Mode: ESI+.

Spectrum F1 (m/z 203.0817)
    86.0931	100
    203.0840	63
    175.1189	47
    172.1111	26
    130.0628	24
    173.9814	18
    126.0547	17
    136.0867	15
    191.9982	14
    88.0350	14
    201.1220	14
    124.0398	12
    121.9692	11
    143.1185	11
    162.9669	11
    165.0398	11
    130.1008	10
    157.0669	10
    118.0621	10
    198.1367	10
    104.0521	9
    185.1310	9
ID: Not annotated. tR 0.8 min.

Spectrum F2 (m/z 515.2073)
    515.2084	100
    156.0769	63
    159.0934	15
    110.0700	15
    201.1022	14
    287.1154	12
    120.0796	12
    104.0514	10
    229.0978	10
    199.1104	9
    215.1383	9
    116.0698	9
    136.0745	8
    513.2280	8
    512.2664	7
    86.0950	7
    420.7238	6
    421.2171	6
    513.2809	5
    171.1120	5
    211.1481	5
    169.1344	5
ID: Tentative composition C24H31N6O5S+. Estimated probability 0.59. tR 3.0 min.
Peak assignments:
515.2084 C24H31N6O5S+ (precursor)
287.1154 C11H19N4O3S+
229.0978 C8H15N5OS+•
215.1383 C10H19N2O3+
211.1481 C16H19+
201.1022 C12H13N2O+
199.1104 C14H15O+
171.1120 C8H15N2O2+
156.0769 C6H10N3O2+
136.0745 C8H10NO+
120.0796 C8H10N+
116.0698 C5H10NO2+
110.0700 C5H8N3+

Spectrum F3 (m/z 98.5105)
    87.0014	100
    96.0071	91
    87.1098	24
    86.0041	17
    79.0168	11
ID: Unknown. tR 3.8 min.

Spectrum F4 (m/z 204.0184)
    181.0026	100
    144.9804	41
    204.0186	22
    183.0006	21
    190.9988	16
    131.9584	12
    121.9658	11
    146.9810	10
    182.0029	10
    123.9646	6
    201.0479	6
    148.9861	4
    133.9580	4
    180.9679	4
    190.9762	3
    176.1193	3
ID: Likely iron adduct ion: FeC5H12N2O3+. Estimated probability 0.84. tR 14.6 min.

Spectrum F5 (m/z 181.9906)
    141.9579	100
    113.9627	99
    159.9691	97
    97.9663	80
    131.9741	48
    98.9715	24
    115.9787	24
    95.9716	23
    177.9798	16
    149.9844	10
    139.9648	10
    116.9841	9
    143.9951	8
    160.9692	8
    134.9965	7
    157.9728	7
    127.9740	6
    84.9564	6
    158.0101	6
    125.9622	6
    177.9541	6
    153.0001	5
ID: Reads as inorganic or metal-containing ion. Estimated probability 0.80. tR 15.0 min.

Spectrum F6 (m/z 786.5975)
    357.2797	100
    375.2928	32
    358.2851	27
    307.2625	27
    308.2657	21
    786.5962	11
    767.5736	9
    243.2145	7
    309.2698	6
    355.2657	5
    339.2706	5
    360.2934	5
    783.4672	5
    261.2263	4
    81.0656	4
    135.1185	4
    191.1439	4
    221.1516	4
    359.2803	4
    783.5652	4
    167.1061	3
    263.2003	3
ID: Composition C48H81O8+; not identified further. The selected precursor is its M+1 isotope peak. tR 6.9 min.

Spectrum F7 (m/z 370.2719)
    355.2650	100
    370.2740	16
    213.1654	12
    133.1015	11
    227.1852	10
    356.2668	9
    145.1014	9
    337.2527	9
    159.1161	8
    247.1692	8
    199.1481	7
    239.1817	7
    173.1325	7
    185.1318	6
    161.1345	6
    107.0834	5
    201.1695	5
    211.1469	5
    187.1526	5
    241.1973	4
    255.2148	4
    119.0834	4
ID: By mass alone: 173.1325 C13H17+, 159.1161 C12H15+, 145.1014 C11H13+, 133.1015 C10H13+. tR 4.9 min.

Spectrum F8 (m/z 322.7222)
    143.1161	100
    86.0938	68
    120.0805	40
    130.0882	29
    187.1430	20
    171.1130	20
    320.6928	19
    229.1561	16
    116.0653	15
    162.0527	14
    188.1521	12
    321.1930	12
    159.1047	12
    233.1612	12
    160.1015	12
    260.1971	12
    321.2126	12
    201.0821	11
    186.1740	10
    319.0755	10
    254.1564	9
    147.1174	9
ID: By mass alone: 120.0805 C8H10N+. tR 3.1 min.

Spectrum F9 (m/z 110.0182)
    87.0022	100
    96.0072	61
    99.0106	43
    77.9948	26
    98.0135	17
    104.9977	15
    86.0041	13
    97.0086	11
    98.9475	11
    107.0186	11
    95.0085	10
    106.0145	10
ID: Likely magnesium adduct ion: MgC2H7O2Na+. Estimated probability 0.81. tR 8.3 min.

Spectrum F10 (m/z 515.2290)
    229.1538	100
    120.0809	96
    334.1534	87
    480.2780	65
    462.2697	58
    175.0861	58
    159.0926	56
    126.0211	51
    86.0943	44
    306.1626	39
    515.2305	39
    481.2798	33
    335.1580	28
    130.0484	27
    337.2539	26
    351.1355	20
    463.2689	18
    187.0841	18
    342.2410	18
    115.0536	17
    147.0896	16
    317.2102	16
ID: Tentative composition C29H31N4O5+. tR 4.0 min.

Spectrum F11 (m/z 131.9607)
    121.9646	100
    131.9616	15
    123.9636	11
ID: Reads as inorganic or metal-containing ion. A better scan would help confirm this. Estimated probability 0.55. tR 14.0 min.

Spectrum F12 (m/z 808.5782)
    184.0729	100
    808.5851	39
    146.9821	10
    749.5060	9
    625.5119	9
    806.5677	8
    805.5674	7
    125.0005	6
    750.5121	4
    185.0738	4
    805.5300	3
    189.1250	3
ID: Tentative composition C44H84NNaO8P+. Another ion of the same compound would help confirm this. Estimated probability 0.84. tR 12.1 min.
Peak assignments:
808.5851 C44H84NNaO8P+ (precursor)
749.5060 C41H75NaO8P+
146.9821 C2H5NaO4P+
125.0005 C2H6O4P+

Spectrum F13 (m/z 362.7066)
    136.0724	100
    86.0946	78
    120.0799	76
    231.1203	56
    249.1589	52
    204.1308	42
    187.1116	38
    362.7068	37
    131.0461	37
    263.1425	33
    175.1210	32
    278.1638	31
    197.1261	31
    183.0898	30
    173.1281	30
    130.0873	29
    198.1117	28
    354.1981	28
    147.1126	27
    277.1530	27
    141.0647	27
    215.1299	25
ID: By mass alone: 147.1126 C6H15N2O2+, 141.0647 C6H9N2O2+, 120.0799 C8H10N+. tR 3.0 min.

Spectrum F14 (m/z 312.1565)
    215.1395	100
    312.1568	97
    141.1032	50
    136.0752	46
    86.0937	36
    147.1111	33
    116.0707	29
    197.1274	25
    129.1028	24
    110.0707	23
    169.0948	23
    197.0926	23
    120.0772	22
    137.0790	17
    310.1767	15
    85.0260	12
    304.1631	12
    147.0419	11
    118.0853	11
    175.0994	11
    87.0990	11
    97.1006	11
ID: By mass alone: 136.0752 C8H10NO+, 118.0853 C5H12NO2+, 116.0707 C5H10NO2+, 110.0707 C5H8N3+, 97.1006 C7H13+. tR 2.1 min.

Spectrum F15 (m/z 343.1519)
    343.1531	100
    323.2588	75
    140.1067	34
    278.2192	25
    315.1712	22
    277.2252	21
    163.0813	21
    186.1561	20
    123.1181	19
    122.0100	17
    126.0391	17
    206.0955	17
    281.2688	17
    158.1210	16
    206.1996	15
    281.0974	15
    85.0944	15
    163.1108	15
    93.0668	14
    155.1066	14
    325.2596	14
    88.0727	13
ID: By mass alone: 155.1066 C9H15O2+, 140.1067 C8H14NO+. tR 6.4 min.

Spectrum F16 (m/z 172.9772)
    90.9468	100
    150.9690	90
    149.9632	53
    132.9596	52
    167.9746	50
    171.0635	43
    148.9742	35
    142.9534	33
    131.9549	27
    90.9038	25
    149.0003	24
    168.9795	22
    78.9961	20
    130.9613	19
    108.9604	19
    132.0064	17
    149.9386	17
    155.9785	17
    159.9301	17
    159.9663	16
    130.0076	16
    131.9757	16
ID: Reads as inorganic or metal-containing ion. Estimated probability 0.65. tR 15.0 min.

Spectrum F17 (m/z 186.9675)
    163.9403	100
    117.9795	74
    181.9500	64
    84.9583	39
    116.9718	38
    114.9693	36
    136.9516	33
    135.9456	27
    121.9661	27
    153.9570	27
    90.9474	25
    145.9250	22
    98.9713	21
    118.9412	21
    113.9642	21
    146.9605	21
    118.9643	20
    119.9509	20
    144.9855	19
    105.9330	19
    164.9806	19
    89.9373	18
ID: Reads as inorganic or metal-containing ion. Estimated probability 0.65. tR 15.0 min.

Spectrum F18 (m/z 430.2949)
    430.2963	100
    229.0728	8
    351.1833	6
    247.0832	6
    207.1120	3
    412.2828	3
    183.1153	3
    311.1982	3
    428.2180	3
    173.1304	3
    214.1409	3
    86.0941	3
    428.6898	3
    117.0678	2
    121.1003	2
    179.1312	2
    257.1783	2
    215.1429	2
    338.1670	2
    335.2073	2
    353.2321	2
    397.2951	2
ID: Tentative composition C26H40NO4+. tR 4.2 min.

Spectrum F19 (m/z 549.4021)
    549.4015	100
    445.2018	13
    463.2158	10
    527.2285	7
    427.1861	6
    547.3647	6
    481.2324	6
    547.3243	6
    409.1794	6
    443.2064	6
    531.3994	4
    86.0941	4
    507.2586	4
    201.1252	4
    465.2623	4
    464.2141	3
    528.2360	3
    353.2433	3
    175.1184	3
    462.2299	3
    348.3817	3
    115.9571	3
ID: Tentative composition C30H53N4O5+. The call may need more than this one scan. tR 5.2 min.

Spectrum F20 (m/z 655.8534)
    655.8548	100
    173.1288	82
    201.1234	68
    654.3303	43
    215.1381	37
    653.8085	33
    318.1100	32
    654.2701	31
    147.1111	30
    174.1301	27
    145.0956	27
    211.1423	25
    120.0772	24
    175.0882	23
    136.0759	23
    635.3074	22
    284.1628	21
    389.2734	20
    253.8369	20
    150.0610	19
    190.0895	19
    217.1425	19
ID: By mass alone: 136.0759 C8H10NO+. tR 3.9 min.

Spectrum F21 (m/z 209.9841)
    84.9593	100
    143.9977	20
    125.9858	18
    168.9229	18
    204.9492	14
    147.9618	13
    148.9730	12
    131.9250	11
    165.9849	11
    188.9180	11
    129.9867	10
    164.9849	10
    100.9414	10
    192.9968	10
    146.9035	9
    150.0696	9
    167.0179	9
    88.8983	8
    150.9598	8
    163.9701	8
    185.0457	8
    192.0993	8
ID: Reads as inorganic or metal-containing ion. Estimated probability 0.65. tR 15.0 min.

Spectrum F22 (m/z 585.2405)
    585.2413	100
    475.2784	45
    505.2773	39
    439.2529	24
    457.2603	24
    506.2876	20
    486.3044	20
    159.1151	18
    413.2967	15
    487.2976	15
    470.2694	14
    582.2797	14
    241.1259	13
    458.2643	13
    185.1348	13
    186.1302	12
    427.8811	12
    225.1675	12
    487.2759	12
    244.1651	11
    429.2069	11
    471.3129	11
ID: No confident match or formula. tR 5.1 min.

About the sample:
Species: Mus musculus
MS platform: maXis
Sample metadata: genotype: Iga knockout; antibiotics: none; time: 6 months; treatment: high-fat diet; strain: C57Bl/6; method: reverse phase C18, ESI positive, maXis Impact HD; extract: ethanol-water (9:1); health: NASH, obesity, no IgA; material: feces
Title: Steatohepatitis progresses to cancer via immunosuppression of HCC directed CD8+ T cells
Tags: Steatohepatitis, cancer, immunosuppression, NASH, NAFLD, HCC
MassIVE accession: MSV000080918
